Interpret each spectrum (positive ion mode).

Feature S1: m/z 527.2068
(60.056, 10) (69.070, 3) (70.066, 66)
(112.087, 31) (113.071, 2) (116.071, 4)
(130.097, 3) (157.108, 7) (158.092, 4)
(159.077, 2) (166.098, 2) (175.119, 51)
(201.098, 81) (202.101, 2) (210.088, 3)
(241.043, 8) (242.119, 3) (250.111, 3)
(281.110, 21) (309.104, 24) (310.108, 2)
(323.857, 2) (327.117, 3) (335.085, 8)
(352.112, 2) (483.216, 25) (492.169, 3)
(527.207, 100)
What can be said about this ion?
Precursor loses CO2 to 483.216. Small ions: 116.071 C5H10NO2+, 70.066 C4H8N+. Possible markers: 70.066 (proline immonium). Retention 8.7 min.

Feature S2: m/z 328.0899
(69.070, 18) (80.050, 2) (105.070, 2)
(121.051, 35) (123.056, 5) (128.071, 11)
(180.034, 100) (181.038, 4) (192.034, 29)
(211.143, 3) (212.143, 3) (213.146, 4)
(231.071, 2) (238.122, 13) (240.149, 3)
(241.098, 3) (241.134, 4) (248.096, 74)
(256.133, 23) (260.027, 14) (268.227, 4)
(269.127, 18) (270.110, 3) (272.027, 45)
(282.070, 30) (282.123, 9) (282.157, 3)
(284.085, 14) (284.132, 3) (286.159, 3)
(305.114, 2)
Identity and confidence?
Precursor loses C4H8 to 272.027, C5H8 to 260.027. Small ions: 123.056 C6H7N2O+, 69.070 C5H9+. Retention 8.7 min.

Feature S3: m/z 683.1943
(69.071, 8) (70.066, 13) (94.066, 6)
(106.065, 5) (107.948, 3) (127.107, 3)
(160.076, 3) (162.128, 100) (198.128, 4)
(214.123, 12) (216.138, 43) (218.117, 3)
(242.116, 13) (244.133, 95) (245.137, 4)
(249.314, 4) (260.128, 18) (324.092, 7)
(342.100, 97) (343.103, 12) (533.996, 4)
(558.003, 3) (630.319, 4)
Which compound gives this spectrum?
The ion at 342.100 would be the monomer if this is a proton-bound dimer. Candidate ion formulas, none certain: C29H35N2O17+ (88% of fragment height). Small ions: 162.128 C11H16N+, 94.066 C6H8N+, 70.066 C4H8N+, 69.071 C5H9+. Retention 8.7 min.

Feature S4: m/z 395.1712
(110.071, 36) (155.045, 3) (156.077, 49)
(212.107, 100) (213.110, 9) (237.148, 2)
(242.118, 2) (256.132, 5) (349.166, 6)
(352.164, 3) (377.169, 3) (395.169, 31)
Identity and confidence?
C21H23N4O4+; most likely C21H22N4O4 as [M+H]+. No structure assigned. Estimated probability 0.81. Retention 8.7 min.
Peak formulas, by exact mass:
  110.071 C5H8N3+
  156.077 C6H10N3O2+
  212.107 C14H14NO+ (loss of C7H9N3O3)
  349.166 C20H21N4O2+ (loss of CH2O2)
  395.169 precursor

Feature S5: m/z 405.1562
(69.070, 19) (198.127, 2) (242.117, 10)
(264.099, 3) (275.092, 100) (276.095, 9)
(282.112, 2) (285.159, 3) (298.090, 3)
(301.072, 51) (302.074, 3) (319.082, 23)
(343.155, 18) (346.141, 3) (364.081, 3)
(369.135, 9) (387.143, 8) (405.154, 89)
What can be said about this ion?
Candidate ion formulas, none certain: C22H21N4O4+ (82% of fragment height). If right, neutral C22H20N4O4, [M+H]+. If C22H21N4O4+: fragment formulas: 387.143 C22H19N4O3+, 369.135 C22H17N4O2+, 343.155 C21H19N4O+, 319.082 C17H11N4O3+, 301.072 C17H9N4O2+, 275.092 C16H11N4O+, 242.117 C15H16NO2+, 69.070 C5H9+. Retention 8.7 min.

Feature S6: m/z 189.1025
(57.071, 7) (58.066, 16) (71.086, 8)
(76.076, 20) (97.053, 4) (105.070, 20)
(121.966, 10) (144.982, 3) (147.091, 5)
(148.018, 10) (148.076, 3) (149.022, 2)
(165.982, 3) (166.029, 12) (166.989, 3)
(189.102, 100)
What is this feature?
C11H13N2O+; most likely C11H12N2O as [M+H]+. No structure assigned. Retention 8.7 min.

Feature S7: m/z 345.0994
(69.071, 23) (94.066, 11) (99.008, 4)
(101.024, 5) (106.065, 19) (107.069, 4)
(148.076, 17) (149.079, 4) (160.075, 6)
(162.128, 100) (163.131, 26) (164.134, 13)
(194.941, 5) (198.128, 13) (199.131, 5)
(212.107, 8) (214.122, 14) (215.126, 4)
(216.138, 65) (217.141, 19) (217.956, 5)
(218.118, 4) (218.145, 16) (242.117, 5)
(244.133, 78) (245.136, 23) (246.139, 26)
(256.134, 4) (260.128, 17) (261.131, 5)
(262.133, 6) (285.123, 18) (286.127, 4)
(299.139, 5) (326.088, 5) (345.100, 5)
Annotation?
Small ions: 106.065 C7H8N+, 94.066 C6H8N+, 69.071 C5H9+. Retention 8.7 min.

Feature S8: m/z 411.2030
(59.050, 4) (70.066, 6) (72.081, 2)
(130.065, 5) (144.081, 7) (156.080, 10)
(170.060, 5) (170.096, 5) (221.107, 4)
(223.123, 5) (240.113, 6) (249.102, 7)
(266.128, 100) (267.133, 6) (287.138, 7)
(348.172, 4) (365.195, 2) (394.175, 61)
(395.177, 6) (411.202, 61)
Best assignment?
C22H27N4O4+; most likely C22H26N4O4 as [M+H]+. No structure assigned. Estimated probability 0.84. Retention 8.7 min.
Peak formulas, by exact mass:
  59.050 C3H7O+
  70.066 C4H8N+
  130.065 C9H8N+
  144.081 C10H10N+
  156.080 C11H10N+
  170.060 C11H8NO+
  170.096 C12H12N+
  223.123 C15H15N2+ (loss of C7H12N2O4)
  240.113 C14H14N3O+ (loss of C8H13NO3)
  249.102 C16H13N2O+ (loss of C6H14N2O3)
  266.128 C16H16N3O+ (loss of C6H11NO3)
  287.138 C16H19N2O3+ (loss of C6H8N2O)
  348.172 C21H22N3O2+ (loss of CH5NO2)
  394.175 C22H24N3O4+ (loss of NH3)
  411.202 precursor

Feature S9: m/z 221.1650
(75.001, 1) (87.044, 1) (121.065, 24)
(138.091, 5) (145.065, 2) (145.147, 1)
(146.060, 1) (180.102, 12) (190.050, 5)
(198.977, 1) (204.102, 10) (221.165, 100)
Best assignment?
Tentative composition C13H21N2O+. Estimated probability 0.68. Retention 8.7 min.
Peak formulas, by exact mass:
  121.065 C8H9O+ (loss of C5H12N2)
  138.091 C8H12NO+ (loss of C5H9N)
  221.165 precursor
Candidates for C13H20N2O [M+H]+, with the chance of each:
  0.34 1-[(4-methoxyphenyl)methyl]-1,4-diazepane, COc1ccc(CN2CCCNCC2)cc1
  0.08 1-[(4-methoxyphenyl)methyl]-4-methylpiperazine, COc1ccc(CN2CCN(C)CC2)cc1
  0.58 not listed

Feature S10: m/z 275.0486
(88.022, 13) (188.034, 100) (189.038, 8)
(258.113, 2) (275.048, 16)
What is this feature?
Tentative composition C13H11N2O3S+. Estimated probability 0.52. Retention 8.7 min.
Peak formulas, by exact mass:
  88.022 C3H6NS+ (loss of C10H5NO3)
  188.034 C10H6NO3+ (loss of C3H5NS)
  275.048 precursor
Candidates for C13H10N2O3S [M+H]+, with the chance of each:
  0.14 7-[(3-ethyl-1,2,4-thiadiazol-5-yl)oxy]chromen-2-one, CCc1nsc(Oc2ccc3ccc(=O)oc3c2)n1
  0.05 Ensulizole, O=S(=O)(O)c1ccc2nc(-c3ccccc3)[nH]c2c1
  0.81 not listed

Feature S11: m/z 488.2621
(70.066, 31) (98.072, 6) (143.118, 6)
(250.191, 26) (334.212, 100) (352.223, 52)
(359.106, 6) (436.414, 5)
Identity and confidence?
Small ions: 143.118 C7H15N2O+, 70.066 C4H8N+. Possible markers: 70.066 (proline immonium). Retention 8.7 min.

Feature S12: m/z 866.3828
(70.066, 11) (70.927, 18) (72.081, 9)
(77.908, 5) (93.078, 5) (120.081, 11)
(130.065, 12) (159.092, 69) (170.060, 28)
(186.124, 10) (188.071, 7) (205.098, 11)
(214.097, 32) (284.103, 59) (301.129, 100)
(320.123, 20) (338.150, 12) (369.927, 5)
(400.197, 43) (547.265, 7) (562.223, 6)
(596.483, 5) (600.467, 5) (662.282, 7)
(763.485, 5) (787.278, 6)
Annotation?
Tentative composition C44H52N9O10+. Estimated probability 0.84. Retention 8.7 min.
Peak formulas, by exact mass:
  70.066 C4H8N+
  72.081 C4H10N+
  120.081 C8H10N+
  130.065 C9H8N+
  159.092 C10H11N2+
  170.060 C11H8NO+
  186.124 C8H16N3O2+
  188.071 C11H10NO2+
  205.098 C11H13N2O2+
  214.097 C12H12N3O+
  284.103 C15H14N3O3+
  338.150 C19H20N3O3+

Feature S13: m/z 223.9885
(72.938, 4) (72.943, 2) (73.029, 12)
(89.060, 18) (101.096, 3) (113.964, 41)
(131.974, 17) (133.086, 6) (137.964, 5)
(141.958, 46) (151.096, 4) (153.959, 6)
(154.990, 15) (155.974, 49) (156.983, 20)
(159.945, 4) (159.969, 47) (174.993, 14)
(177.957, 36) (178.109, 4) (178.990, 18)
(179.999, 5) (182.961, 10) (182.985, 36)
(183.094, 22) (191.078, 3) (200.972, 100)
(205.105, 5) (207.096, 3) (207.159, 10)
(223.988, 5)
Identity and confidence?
Reads as inorganic or metal-containing ion. Estimated probability 0.80. Retention 8.7 min.

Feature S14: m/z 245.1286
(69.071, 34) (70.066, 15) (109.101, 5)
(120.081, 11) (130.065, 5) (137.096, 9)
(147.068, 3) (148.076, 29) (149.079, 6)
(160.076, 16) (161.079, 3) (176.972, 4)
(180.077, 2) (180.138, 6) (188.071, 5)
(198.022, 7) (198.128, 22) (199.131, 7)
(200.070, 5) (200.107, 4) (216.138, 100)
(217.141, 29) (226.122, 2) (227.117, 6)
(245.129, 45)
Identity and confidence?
Tentative composition C14H17N2O2+. Retention 8.7 min.

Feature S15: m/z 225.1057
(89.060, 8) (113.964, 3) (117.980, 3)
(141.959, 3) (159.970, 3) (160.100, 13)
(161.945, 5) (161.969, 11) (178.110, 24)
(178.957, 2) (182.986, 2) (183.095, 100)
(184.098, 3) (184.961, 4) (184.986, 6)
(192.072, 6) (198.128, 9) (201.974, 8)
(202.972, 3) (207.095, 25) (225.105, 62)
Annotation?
Tentative composition C11H17N2OS+. Estimated probability 0.60. Retention 8.7 min.
Peak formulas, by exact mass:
  160.100 C10H12N2+•
  178.110 C10H14N2O+•
  183.095 C9H15N2S+ (loss of C2H2O)
  207.095 C11H15N2S+ (loss of H2O)
  225.105 precursor

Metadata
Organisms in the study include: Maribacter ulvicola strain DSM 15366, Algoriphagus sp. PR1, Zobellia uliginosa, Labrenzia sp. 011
Sample metadata: extract: SPE with methanol steps (20, 50, 100%); medium: marine broth
Dataset: SPE extracts of four marine bacteria cultured in marine broth
